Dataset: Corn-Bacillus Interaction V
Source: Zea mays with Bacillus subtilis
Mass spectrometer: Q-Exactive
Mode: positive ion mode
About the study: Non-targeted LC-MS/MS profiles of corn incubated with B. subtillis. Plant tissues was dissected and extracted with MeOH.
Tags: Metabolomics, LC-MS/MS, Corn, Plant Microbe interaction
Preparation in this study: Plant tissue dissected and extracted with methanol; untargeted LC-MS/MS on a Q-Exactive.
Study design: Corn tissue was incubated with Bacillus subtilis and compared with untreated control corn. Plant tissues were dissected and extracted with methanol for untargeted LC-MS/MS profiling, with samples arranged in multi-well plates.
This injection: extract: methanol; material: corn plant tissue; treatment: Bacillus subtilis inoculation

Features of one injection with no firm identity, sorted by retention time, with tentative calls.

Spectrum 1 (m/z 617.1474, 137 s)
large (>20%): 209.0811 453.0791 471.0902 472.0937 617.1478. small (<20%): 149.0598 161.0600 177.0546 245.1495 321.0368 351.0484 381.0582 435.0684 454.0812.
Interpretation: [M+Na]+ of C27H30O15; probably 2''-O-rhamnosylisoorietin, CC1OC(OC2C(c3c(O)cc4oc(-c5ccc(O)c(O)c5)cc(=O)c4c3O)OC(CO)C(O)C2O)C(O)C(O)C1O or a near isomer. Estimated probability 0.89.
Peak formulas, by exact mass: 149.0598 C9H9O2+; 161.0600 C10H9O2+; 177.0546 C10H9O3+; 209.0811 C11H13O4+; 321.0368 C16H10NaO6+; 381.0582 C18H14NaO8+; 435.0684 C21H16NaO9+ (loss of C6H14O6); 453.0791 C21H18NaO10+ (loss of C6H12O5); 471.0902 C21H20NaO11+ (loss of C6H10O4); 617.1478 C27H30NaO15+ precursor

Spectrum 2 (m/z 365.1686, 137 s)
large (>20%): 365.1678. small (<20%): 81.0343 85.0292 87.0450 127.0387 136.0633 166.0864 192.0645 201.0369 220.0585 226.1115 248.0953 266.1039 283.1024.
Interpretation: By mass alone: 87.0450 C4H7O2+, 85.0292 C4H5O2+, 81.0343 C5H5O+.

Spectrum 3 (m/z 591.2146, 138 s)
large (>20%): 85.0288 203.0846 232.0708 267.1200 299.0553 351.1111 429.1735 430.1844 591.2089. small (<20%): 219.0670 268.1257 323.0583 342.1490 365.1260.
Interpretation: By mass alone: 85.0288 C4H5O2+.

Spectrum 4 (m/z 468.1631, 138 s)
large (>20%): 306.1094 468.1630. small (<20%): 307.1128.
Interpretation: Ion C23H27NNaO8+, likely [M+Na]+ of C23H27NO8; structure open. This scan alone may not settle the call. Estimated probability 0.78.
Peak formulas, by exact mass: 306.1094 C17H17NNaO3+ (loss of C6H10O5); 468.1630 C23H27NNaO8+ precursor
Candidates for C23H27NO8 [M+Na]+, with the chance of each: O=C(C=Cc1ccc(OC2OC(CO)C(O)C(O)C2O)cc1)NCCc1ccc(O)cc1 17%; O=C(C=Cc1ccc(O)cc1)NCCc1ccc(OC2OC(CO)C(O)C(O)C2O)cc1 12%; O=C(c1ccc(-c2ccc(OC3OC(CO)C(O)C(O)C3O)cc2)cc1)N1CCOCC1 4%; none of these 67%

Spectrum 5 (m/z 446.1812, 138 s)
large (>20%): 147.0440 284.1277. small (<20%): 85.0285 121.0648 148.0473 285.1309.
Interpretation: [M+H]+ of C23H27NO8; a weak lead is O=C(C=Cc1ccc(OC2OC(CO)C(O)C(O)C2O)cc1)NCCc1ccc(O)cc1 or something close to it. Class: Organooxygen compounds. Estimated probability 0.52.
Peak formulas, by exact mass: 121.0648 C8H9O+; 147.0440 C9H7O2+; 284.1277 C17H18NO3+ (loss of C6H10O5)
Candidates for C23H27NO8 [M+H]+, with the chance of each: O=C(C=Cc1ccc(O)cc1)NCCc1ccc(OC2OC(CO)C(O)C(O)C2O)cc1 30%; O=C(C=Cc1ccc(OC2OC(CO)C(O)C(O)C2O)cc1)NCCc1ccc(O)cc1 30%; none of these 40%

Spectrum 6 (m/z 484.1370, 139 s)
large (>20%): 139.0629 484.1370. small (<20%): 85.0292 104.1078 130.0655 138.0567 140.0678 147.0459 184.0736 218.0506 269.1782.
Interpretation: Ion C23H27KNO8+, likely [M+K]+ of C23H27NO8; structure open. Another ion of the same compound would help confirm this. Estimated probability 0.72.
Peak formulas, by exact mass: 139.0629 C7H9NO2+•; 184.0736 C7H15KNO2+; 484.1370 C23H27KNO8+ precursor

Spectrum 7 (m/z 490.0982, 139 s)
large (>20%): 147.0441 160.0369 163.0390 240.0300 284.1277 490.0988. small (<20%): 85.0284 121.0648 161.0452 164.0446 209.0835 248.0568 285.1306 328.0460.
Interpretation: Losses from the precursor: C6H10O5 to 328.0460. By mass alone: 85.0284 C4H5O2+.

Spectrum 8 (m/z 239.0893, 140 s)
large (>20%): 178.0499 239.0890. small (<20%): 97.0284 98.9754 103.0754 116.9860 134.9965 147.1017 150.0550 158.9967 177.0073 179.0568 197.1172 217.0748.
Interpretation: Composition C10H16NaO5+; not identified further. Another ion of the same compound would help confirm this.

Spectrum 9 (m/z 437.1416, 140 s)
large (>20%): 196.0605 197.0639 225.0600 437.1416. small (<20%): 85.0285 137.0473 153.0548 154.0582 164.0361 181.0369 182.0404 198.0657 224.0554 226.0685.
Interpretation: By mass alone: 153.0548 C8H9O3+, 85.0285 C4H5O2+.

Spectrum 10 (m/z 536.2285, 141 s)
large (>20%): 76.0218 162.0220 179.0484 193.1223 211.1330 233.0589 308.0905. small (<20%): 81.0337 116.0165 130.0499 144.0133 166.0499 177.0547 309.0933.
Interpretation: Ion C22H38N3O10S+, likely [M+H]+ of C22H37N3O10S; structure open. Class: Carboxylic acids and derivatives. Estimated probability 0.75.
Peak formulas, by exact mass: 76.0218 C2H6NS+; 81.0337 C5H5O+; 116.0165 C4H6NOS+; 130.0499 C5H8NO3+; 144.0133 CH6NO7+; 162.0220 C5H8NO3S+; 166.0499 C8H8NO3+; 177.0547 C10H9O3+; 193.1223 C12H17O2+; 211.1330 C12H19O3+; 308.0905 C10H18N3O6S+

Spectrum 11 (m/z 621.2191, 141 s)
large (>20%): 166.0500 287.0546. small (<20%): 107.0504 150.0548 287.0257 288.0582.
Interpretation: Best ion formula, uncertain: C30H37O14+. Estimated probability 0.61.
Peak formulas, by exact mass: 287.0257 C7H11O12+; 287.0546 C15H11O6+

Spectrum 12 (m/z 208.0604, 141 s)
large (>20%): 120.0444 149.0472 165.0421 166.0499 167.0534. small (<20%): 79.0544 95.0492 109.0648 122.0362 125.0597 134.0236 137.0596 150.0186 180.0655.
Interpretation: Best ion formula, uncertain: C10H10NO4+. Possibly formed in the source. Estimated probability 0.81.
Peak formulas, by exact mass: 79.0544 C6H7+ (loss of C4H3NO4); 95.0492 C6H7O+ (loss of C4H3NO3); 109.0648 C7H9O+ (loss of C3HNO3); 120.0444 C7H6NO+ (loss of C3H4O3); 125.0597 C7H9O2+ (loss of C3HNO2); 134.0236 C7H4NO2+ (loss of C3H6O2); 137.0596 C8H9O2+ (loss of C2HNO2); 149.0472 C8H7NO2+•; 150.0186 C7H4NO3+ (loss of C3H6O); 165.0421 C8H7NO3+•; 166.0499 C8H8NO3+ (loss of C2H2O); 180.0655 C9H10NO3+ (loss of CO)

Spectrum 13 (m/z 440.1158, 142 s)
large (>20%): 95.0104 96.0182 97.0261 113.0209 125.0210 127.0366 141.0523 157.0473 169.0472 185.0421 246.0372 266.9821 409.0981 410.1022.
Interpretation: Ion C17H23NNaO11+, likely [M+Na]+ of C17H23NO11; structure open. Estimated probability 0.77.
Peak formulas, by exact mass: 95.0104 C3H4NaO2+; 97.0261 C3H6NaO2+; 113.0209 C3H6NaO3+; 125.0210 C4H6NaO3+; 127.0366 C4H8NaO3+; 141.0523 C5H10NaO3+; 157.0473 C5H10NaO4+; 169.0472 C6H10NaO4+; 185.0421 C6H10NaO5+; 246.0372 C10H9NNaO5+ (loss of C7H14O6); 409.0981 C16H20NNaO10+•
Candidates for C17H23NO11 [M+Na]+, with the chance of each: HDM2BOA-glucoside, COc1ccc2c(c1OC)OC(OC1OC(CO)C(O)C(O)C1O)C(=O)N2OC 44%; none of these 56%

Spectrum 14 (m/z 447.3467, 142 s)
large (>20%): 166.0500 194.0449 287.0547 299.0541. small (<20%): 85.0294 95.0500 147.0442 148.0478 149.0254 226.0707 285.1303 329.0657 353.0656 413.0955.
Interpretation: Best ion formula, uncertain: C28H47O4+. This scan alone may not settle the call. Much of the strong signal is not assigned to this ion.

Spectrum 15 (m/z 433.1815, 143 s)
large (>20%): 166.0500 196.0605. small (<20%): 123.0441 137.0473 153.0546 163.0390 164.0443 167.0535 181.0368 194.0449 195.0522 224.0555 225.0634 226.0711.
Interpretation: Ion C18H29N2O10+, likely [M+NH4]+ of C18H25NO10; structure open. Estimated probability 0.81.
Peak formulas, by exact mass: 123.0441 C7H7O2+; 153.0546 C8H9O3+; 163.0390 C9H7O3+; 166.0500 C8H8NO3+; 181.0368 C8H7NO4+•; 194.0449 C9H8NO4+; 196.0605 C9H10NO4+; 224.0555 C10H10NO5+; 226.0711 C10H12NO5+

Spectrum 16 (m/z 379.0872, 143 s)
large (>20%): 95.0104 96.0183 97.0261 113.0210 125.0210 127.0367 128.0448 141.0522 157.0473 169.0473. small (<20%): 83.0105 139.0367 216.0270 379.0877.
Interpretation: By mass alone: 96.0183 C3H2N3O+.

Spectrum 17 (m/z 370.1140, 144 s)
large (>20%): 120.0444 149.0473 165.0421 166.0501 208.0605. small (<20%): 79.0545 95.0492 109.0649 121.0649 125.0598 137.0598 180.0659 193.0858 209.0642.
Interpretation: Ion C16H20NO9+, likely [M+H]+ of C16H19NO9; structure open. Estimated probability 0.75.
Peak formulas, by exact mass: 79.0545 C6H7+; 95.0492 C6H7O+; 109.0649 C7H9O+; 120.0444 C7H6NO+; 121.0649 C8H9O+; 125.0598 C7H9O2+; 137.0598 C8H9O2+; 149.0473 C8H7NO2+•; 165.0421 C8H7NO3+•; 166.0501 C8H8NO3+; 180.0659 C9H10NO3+ (loss of C7H10O6); 193.0858 C11H13O3+ (loss of C5H7NO6); 208.0605 C10H10NO4+ (loss of C6H10O5)

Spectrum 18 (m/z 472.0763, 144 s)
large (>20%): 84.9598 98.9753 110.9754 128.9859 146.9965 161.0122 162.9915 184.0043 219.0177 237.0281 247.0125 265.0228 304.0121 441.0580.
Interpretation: Reads as metal adduct ion. Estimated probability 0.78.

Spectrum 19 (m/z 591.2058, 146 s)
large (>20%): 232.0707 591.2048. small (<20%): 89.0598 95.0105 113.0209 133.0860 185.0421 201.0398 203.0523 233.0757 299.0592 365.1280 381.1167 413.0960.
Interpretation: Ion C27H36NaO13+, likely [M+Na]+ of C27H36O13; structure open. Estimated probability 0.97.
Peak formulas, by exact mass: 89.0598 C4H9O2+; 95.0105 C3H4NaO2+; 113.0209 C3H6NaO3+; 185.0421 C6H10NaO5+; 201.0398 C8H9O6+; 203.0523 C6H12NaO6+; 232.0707 C11H13NaO4+•; 365.1280 C11H25O13+; 591.2048 C27H36NaO13+ precursor
Candidates for C27H36O13 [M+Na]+, with the chance of each: Citrusin B, COc1cc(C(O)C(CO)Oc2c(OC)cc(C=CCO)cc2OC)ccc1OC1OC(CO)C(O)C(O)C1O 6%; COc1cc(C(O)C(COC2OC(CO)C(O)C(O)C2O)Oc2c(OC)cc(C=CCO)cc2OC)ccc1O 5%; Guaiacylglycerol beta-sinapyl ether 7-O-glucoside, COc1cc(C(OC2OC(CO)C(O)C(O)C2O)C(CO)Oc2c(OC)cc(C=CCO)cc2OC)ccc1O 5%; none of these 84%

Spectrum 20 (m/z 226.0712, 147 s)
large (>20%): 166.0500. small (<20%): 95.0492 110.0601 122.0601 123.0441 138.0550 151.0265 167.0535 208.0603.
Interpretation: Tentatively HDMBOA, COc1ccc2c(c1)OC(O)C(=O)N2OC (C10H11NO5, [M+H]+). Estimated probability 0.66.
Peak formulas, by exact mass: 95.0492 C6H7O+ (loss of C4H5NO4); 110.0601 C6H8NO+ (loss of C4H4O4); 122.0601 C7H8NO+ (loss of C3H4O4); 123.0441 C7H7O2+ (loss of C3H5NO3); 138.0550 C7H8NO2+ (loss of C3H4O3); 166.0500 C8H8NO3+ (loss of C2H4O2)
Candidates for C10H11NO5 [M+H]+, with the chance of each: HDMBOA, COc1ccc2c(c1)OC(O)C(=O)N2OC 66%; 4-hydroxy-2,7-dimethoxy-1,4-benzoxazin-3-one, COc1ccc2c(c1)OC(OC)C(=O)N2O 4%; COC(=O)C(=O)Nc1cc(OC)ccc1O (in silico) 3%; none of these 27%

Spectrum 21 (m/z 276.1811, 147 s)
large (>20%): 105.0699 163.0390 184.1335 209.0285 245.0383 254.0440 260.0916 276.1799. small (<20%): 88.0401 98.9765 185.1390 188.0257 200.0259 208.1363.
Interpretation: Ion C13H26NO5+, likely [M+H]+ of C13H25NO5; structure open. Much of the strong signal is not assigned to this ion.

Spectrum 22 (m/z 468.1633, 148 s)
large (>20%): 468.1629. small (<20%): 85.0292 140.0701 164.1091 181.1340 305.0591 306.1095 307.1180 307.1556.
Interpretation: Ion C23H27NNaO8+, likely [M+Na]+ of C23H27NO8; structure open. Estimated probability 0.83.
Peak formulas, by exact mass: 85.0292 C4H5O2+; 140.0701 C7H10NO2+; 306.1095 C17H17NNaO3+ (loss of C6H10O5); 307.1180 C16H19O6+ (loss of C7H8NNaO2); 307.1556 C17H23O5+ (loss of C6H4NNaO3); 468.1629 C23H27NNaO8+ precursor
Candidates for C23H27NO8 [M+Na]+, with the chance of each: O=C(C=Cc1ccc(OC2OC(CO)C(O)C(O)C2O)cc1)NCCc1ccc(O)cc1 24%; O=C(C=Cc1ccc(O)cc1)NCCc1ccc(OC2OC(CO)C(O)C(O)C2O)cc1 17%; O=C(c1ccc(-c2ccc(OC3OC(CO)C(O)C(O)C3O)cc2)cc1)N1CCOCC1 6%; O=C(C=Cc1ccc(O)c(OC2OC(CO)C(O)C(O)C2O)c1)NCCc1ccccc1 (in silico) 3%; none of these 50%

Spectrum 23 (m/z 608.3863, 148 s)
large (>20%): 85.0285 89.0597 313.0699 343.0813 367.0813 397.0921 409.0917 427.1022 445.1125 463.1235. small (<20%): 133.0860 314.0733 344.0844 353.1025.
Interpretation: Best ion formula, uncertain: C26H58NO14+. This scan alone may not settle the call. Much of the strong signal is not assigned to this ion.

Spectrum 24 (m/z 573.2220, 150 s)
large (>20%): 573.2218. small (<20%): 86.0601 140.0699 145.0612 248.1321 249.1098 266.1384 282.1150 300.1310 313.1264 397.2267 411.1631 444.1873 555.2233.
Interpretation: By mass alone: 86.0601 C4H8NO+.

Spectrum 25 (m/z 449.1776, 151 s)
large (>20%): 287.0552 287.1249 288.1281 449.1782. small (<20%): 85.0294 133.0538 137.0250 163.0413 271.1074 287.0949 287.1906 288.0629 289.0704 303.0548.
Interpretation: Ion C21H30NaO9+, likely [M+Na]+ of C21H30O9; structure open. This scan alone may not settle the call. Estimated probability 0.86.
Peak formulas, by exact mass: 287.1249 C15H20NaO4+ (loss of C6H10O5); 449.1782 C21H30NaO9+ precursor

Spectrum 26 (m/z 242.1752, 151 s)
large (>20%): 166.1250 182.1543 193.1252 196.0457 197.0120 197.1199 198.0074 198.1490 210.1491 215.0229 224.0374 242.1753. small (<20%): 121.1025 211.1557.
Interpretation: Ion C13H24NO3+, likely [M+H]+ of C13H23NO3; structure open.

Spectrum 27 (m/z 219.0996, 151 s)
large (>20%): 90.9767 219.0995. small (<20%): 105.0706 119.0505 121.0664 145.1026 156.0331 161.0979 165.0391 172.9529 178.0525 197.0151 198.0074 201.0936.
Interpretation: Composition C11H16NaO3+; not identified further. Another ion of the same compound would help confirm this.

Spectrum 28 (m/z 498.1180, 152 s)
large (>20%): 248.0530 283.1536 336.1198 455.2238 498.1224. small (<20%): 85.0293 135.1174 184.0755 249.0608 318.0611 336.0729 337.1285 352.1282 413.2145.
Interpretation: Best ion formula, uncertain: C19H25NNaO13+. Estimated probability 0.51.
Peak formulas, by exact mass: 85.0293 C4H5O2+; 135.1174 C10H15+; 184.0755 C12H10NO+; 248.0530 C10H11NNaO5+; 249.0608 C9H13O8+; 283.1536 C15H23O5+; 336.0729 C15H14NO8+ (loss of C4H11NaO5); 337.1285 C17H21O7+ (loss of C2H4NNaO6); 498.1224 C19H25NNaO13+ precursor

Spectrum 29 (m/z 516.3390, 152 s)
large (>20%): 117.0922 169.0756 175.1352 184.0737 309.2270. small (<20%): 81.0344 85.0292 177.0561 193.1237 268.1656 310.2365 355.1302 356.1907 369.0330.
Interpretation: By mass alone: 85.0292 C4H5O2+, 81.0344 C5H5O+.
